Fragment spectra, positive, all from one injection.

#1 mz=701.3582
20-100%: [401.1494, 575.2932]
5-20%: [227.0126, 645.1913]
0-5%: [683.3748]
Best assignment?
Best ion formula, uncertain: C35H59O10P2+. A better scan would help confirm this. Confidence 0.73. Elutes at 8.9 min.
Assigned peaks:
- m/z 401.1494 C15H31O8P2+

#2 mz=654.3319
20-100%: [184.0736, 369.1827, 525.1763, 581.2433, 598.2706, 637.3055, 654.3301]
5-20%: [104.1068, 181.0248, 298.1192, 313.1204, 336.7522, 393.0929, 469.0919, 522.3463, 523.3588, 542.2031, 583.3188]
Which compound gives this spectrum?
Best ion formula, uncertain: C33H54NO8P2+. A better scan would help confirm this. Confidence 0.72. Elutes at 7.8 min.
Assigned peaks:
- m/z 184.0736 C5H15NO4P+
- m/z 298.1192 C14H21NO4P+
- m/z 313.1204 C15H22O5P+
- m/z 369.1827 C19H30O5P+
- m/z 581.2433 C29H43O8P2+
- m/z 598.2706 C29H46NO8P2+
- m/z 637.3055 C33H51O8P2+
- m/z 654.3301 C33H54NO8P2+ (precursor)

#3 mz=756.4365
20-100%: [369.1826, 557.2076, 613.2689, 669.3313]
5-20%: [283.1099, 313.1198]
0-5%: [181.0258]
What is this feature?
Tentative formulas, best first: C39H68NO9P2+, score 0.12. Elutes at 8.9 min.

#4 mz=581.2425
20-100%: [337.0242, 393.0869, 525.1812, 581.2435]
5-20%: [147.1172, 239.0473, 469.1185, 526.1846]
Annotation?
Mass differences fit C4H8 to 525.1812. By mass alone: 147.1172 C11H15+. Elutes at 8.0 min.

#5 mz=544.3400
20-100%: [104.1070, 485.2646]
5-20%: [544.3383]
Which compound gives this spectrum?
Probably LPC 20:4, C28H50NO7P, as [M+H]+. Confidence 0.87. Elutes at 7.8 min.
Assigned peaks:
- m/z 104.1070 C5H14NO+
- m/z 485.2646 C25H42O7P+
- m/z 544.3383 C28H51NO7P+ (precursor)

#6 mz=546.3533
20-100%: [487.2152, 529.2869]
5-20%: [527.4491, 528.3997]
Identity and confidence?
The ion is C26H54NNaO7P+. A better scan would help confirm this. Much of the strong signal is not assigned to this ion. Elutes at 9.4 min.

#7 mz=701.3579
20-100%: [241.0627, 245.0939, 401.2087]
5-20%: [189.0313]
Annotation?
Best ion formula, uncertain: C35H59O10P2+. Confidence 0.75. Elutes at 8.4 min.
Assigned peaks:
- m/z 189.0313 C7H10O4P+
- m/z 241.0627 C11H14O4P+
- m/z 245.0939 C11H18O4P+
- m/z 401.2087 C20H34O6P+

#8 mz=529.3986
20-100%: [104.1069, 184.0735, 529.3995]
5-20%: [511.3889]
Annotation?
Tentative formulas, best first: C32H53N2O4+, score 0.63; C25H58N2O7P+, score 0.34. The first would be C32H52N2O4 as [M+H]+. If C32H53N2O4+: main product ions: 511.3889 C32H51N2O3+, 104.1069 C5H14NO+. Mass differences fit H2O to 511.3889. Elutes at 7.7 min.

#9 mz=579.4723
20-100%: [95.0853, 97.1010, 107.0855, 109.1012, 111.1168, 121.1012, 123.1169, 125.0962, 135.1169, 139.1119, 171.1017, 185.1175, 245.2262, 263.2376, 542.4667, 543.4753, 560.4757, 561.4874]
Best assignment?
Tentative formulas, best first: C34H63N2O5+, score 0.65. If C34H63N2O5+: fragments: 263.2376 C18H31O+, 245.2262 C18H29+, 185.1175 C10H17O3+, 171.1017 C9H15O3+, 139.1119 C9H15O+, 135.1169 C10H15+, 125.0962 C8H13O+, 123.1169 C9H15+, 121.1012 C9H13+, 111.1168 C8H15+, 109.1012 C8H13+, 107.0855 C8H11+, 97.1010 C7H13+, 95.0853 C7H11+. Elutes at 9.5 min.

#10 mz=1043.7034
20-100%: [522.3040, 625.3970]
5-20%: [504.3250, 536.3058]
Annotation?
The ion is C52H105N2O14P2+. A better scan would help confirm this. Much of the strong signal is not assigned to this ion. Elutes at 7.9 min.

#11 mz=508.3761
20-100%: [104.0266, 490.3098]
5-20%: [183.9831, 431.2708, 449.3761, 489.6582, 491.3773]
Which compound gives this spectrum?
Best ion formula, uncertain: C26H55NO6P+. Confidence 0.78. Elutes at 8.5 min.
Assigned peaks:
- m/z 449.3761 C25H54O4P+

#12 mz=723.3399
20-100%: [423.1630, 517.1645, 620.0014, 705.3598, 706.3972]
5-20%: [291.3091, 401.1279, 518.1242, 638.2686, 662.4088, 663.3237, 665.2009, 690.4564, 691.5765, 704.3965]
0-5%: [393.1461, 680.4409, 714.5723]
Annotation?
Best ion formula, uncertain: C35H58NaO10P2+. This ion alone may not settle the call. Elutes at 8.7 min.

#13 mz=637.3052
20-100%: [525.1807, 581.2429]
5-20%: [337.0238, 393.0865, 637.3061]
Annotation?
Best ion formula, uncertain: C33H51O8P2+. This ion alone may not settle the call. Confidence 0.70. Elutes at 7.9 min.
Assigned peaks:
- m/z 337.0238 C11H15O8P2+
- m/z 393.0865 C15H23O8P2+
- m/z 525.1807 C25H35O8P2+
- m/z 581.2429 C29H43O8P2+
- m/z 637.3061 C33H51O8P2+ (precursor)

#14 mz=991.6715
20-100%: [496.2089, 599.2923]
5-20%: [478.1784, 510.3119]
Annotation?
The ion is C48H101N2O14P2+. A better scan would help confirm this. Confidence 0.97. Elutes at 7.7 min.

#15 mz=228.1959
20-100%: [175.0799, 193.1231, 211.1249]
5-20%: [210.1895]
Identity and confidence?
Best ion formula, uncertain: C13H26NO2+. Much of the strong signal is not assigned to this ion. Elutes at 9.7 min.

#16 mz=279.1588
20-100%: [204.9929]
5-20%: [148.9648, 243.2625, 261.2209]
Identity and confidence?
The ion is C16H23O4+. A better scan would help confirm this. Much of the strong signal is not assigned to this ion. Elutes at 9.1 min.

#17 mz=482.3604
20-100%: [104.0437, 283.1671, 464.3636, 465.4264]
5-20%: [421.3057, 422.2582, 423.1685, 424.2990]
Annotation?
The ion is C24H53NO6P+. A better scan would help confirm this. Much of the strong signal is not assigned to this ion. Elutes at 8.5 min.

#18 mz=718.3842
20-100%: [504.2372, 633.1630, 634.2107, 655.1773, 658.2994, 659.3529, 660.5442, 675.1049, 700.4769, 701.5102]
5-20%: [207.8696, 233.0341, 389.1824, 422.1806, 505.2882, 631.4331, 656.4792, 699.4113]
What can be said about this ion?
Best ion formula, uncertain: C35H62NO10P2+. This ion alone may not settle the call. Much of the strong signal is not assigned to this ion. Elutes at 8.6 min.

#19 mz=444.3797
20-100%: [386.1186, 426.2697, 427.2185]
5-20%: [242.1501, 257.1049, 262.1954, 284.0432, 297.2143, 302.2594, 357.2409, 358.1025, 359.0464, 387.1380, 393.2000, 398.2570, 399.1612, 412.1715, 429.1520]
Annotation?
Best ion formula, uncertain: C24H50N3O4+. A better scan would help confirm this. Much of the strong signal is not assigned to this ion. Elutes at 9.7 min.

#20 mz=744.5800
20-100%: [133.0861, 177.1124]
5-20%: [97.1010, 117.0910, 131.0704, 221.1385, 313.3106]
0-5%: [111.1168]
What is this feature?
[M+NH4]+ of C38H78O12; a weak lead is CCCCCCCCCCCCCCCCOCCOCCOCCOCCOCCOCCOCCOCCOCCOCCOCCO or something close to it. Likely class: Organooxygen compounds. Confidence 0.62. Elutes at 9.8 min.
Possible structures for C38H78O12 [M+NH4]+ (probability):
- CCCCCCCCCCCCCCCCOCCOCCOCCOCCOCCOCCOCCOCCOCCOCCOCCO 62%
- not listed 38%
Assigned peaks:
- m/z 97.1010 C7H13+
- m/z 111.1168 C8H15+
- m/z 117.0910 C6H13O2+
- m/z 131.0704 C6H11O3+
- m/z 133.0861 C6H13O3+
- m/z 177.1124 C8H17O4+
- m/z 221.1385 C10H21O5+
- m/z 313.3106 C20H41O2+

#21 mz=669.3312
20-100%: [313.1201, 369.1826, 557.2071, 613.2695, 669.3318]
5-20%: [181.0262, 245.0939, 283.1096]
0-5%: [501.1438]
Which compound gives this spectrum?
Tentative formulas, best first: C34H55O9P2+, score 0.17; C41H46N2NaO5+, score 0.12. Mass differences fit C4H8 to 613.2695. Elutes at 8.2 min.

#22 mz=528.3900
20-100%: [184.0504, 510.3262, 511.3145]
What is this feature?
Best ion formula, uncertain: C29H54NO7+. A better scan would help confirm this. Much of the strong signal is not assigned to this ion. Elutes at 7.7 min.

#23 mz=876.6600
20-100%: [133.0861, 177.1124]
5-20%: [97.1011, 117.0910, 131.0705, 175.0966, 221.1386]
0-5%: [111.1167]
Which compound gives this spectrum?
C44H94NO15+; most likely C44H90O15 as [M+NH4]+. No structure assigned. Likely class: Organooxygen compounds. Confidence 0.84. Elutes at 9.4 min.
Possible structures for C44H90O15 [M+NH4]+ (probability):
- CCCCCCCCCCCCCCCCOCCOCCOCCOCCOCCOCCOCCOCCOCCOCCOCCOCCOCCOCCO 48%
- not listed 52%
Assigned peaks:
- m/z 97.1011 C7H13+
- m/z 111.1167 C8H15+
- m/z 117.0910 C6H13O2+
- m/z 131.0705 C6H11O3+
- m/z 133.0861 C6H13O3+
- m/z 175.0966 C8H15O4+
- m/z 177.1124 C8H17O4+
- m/z 221.1386 C10H21O5+

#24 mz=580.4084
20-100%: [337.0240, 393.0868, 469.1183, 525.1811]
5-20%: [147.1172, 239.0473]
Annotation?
Best ion formula, uncertain: C28H59N3O7P+. A better scan would help confirm this. Much of the strong signal is not assigned to this ion. Elutes at 7.8 min.

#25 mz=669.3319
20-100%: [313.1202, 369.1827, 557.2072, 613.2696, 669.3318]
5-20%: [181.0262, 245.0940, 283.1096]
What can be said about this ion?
Tentative formulas, best first: C41H46N2NaO5+, score 0.11. Mass differences fit C4H8 to 613.2696. Elutes at 8.9 min.

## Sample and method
Sample origin: Homo sapiens
Mass spectrometer: LTQ Velos ETD
Sample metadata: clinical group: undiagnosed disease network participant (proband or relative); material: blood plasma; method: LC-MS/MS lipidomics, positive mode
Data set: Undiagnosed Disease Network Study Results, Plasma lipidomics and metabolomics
